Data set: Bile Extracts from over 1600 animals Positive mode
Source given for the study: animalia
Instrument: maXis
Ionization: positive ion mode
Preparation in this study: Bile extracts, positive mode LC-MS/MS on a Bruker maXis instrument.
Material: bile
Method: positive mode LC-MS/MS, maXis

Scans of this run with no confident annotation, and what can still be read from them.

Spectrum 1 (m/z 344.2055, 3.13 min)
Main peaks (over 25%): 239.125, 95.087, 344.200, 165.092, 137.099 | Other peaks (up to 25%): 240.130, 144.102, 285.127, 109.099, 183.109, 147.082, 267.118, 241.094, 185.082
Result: Best ion formula, uncertain: C17H30NO6+. Much of the strong signal is not assigned to this ion.

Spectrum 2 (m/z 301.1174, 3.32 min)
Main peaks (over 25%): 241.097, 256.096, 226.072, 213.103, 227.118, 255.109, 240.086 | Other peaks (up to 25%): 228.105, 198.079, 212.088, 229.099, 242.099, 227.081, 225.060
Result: Ion C16H17N2O4+, likely [M+H]+ of C16H16N2O4; structure open.
Annotated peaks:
  213.103: C13H13N2O+ (C3H4O3 lost)
  227.081: C13H11N2O2+ (C3H6O2 lost)
  227.118: C14H15N2O+ (C2H2O3 lost)
  241.097: C14H13N2O2+ (C2H4O2 lost)
  256.096: C15H14NO3+ (CH3NO lost)

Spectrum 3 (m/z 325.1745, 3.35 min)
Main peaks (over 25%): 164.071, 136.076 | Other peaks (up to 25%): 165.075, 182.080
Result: Best ion formula, uncertain: C16H25N2O5+. The call may need more than this one scan.
Annotated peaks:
  136.076: C8H10NO+
  164.071: C9H10NO2+
  182.080: C9H12NO3+

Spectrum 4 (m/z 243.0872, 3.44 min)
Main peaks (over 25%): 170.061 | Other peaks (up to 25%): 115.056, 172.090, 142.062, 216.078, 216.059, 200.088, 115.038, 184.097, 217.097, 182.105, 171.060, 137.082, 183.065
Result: Best ion formula, uncertain: C12H11N4O2+.

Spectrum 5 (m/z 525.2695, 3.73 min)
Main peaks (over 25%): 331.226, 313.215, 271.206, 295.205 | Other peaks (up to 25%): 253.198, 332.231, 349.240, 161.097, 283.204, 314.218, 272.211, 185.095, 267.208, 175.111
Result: Ion C27H41O10+, likely [M+H]+ of C27H40O10; structure open.
Ranked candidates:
  17% CC12CC(=O)C3C(CCC4CC(OC5OC(C(=O)O)C(O)C(O)C5O)CCC43C)C1CCC2C(=O)CO as [M+H]+
  11% Cortolone-3-glucuronide, CC12CC(OC3OC(C(=O)O)C(O)C(O)C3O)CCC1CCC1C2C(=O)CC2(C)C1CCC2(O)C(O)CO as [M+H-H2O]+
  10% CC12CC(=O)C3C(CCC4CC(O)CCC43C)C1CCC2C(=O)COC1OC(C(=O)O)C(O)C(O)C1O as [M+H]+
  62% something else
Annotated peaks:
  161.097: C11H13O+
  175.111: C12H15O+
  185.095: C13H13O+
  271.206: C19H27O+
  283.204: C20H27O+
  295.205: C21H27O+
  313.215: C21H29O2+
  331.226: C21H31O3+

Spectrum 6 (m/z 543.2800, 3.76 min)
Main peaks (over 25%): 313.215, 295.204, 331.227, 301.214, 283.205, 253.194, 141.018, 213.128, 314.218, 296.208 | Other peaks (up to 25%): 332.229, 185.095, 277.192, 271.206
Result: Ion C27H43O11+, likely [M+H]+ of C27H42O11; structure open.
Ranked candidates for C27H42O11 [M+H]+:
  8% CC12CCC(OC3OC(C(=O)O)C(O)C(O)C3O)CC1CCC1C2C(O)CC2(C)C1CCC2(O)C(=O)CO
  7% CC12CCC(O)CC1CCC1C2C(O)CC2(C)C1CCC2(O)C(=O)COC1OC(C(=O)O)C(O)C(O)C1O
  85% something else
Annotated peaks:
  141.018: C6H5O4+
  185.095: C13H13O+
  213.128: C15H17O+
  253.194: C19H25+
  271.206: C19H27O+
  283.205: C20H27O+
  295.204: C21H27O+
  301.214: C20H29O2+
  313.215: C21H29O2+
  331.227: C21H31O3+

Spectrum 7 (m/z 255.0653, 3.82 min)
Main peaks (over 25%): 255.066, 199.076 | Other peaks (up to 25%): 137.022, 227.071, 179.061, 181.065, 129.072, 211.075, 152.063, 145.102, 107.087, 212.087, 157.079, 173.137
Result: Best ion formula, uncertain: C15H11O4+.

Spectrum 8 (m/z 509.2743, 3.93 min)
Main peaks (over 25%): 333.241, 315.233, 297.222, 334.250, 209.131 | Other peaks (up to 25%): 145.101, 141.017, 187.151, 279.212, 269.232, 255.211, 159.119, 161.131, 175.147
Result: Best ion formula, uncertain: C27H41O9+.
Annotated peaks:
  141.017: C6H5O4+
  145.101: C11H13+
  161.131: C12H17+
  175.147: C13H19+
  209.131: C16H17+
  255.211: C19H27+
  279.212: C21H27+
  297.222: C21H29O+
  315.233: C21H31O2+
  333.241: C21H33O3+
